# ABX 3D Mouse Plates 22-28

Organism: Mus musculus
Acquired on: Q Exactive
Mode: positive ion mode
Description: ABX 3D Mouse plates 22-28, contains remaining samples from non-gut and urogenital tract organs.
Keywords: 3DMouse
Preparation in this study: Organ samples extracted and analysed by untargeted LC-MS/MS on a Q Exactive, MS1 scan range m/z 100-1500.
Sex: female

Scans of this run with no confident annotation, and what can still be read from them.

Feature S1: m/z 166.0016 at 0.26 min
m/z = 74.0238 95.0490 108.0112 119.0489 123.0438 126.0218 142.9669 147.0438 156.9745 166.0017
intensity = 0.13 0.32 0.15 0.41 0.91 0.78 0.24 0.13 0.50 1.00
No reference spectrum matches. Formula: undetermined. Low-mass fragments fit 74.0238 C2H4NO2+.

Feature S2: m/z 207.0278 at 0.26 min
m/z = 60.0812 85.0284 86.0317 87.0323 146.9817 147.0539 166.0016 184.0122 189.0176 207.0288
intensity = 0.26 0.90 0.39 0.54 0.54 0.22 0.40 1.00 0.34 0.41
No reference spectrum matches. Formula: undetermined. Neutral losses: H2O to 189.0176. Low-mass fragments fit 85.0284 C4H5O2+. Often a marker: 85.0284 (the acylcarnitine marker); isomers are possible.

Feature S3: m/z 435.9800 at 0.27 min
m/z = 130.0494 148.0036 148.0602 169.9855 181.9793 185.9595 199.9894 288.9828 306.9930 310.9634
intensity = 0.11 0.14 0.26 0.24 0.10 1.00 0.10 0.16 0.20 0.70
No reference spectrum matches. Formula: undetermined. Low-mass fragments fit 148.0602 C5H10NO4+, 130.0494 C5H8NO3+.

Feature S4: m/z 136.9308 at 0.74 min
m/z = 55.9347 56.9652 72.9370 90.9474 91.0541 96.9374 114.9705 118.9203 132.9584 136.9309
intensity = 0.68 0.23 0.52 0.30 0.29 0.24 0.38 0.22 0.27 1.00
Reads as inorganic or metal-containing ion.
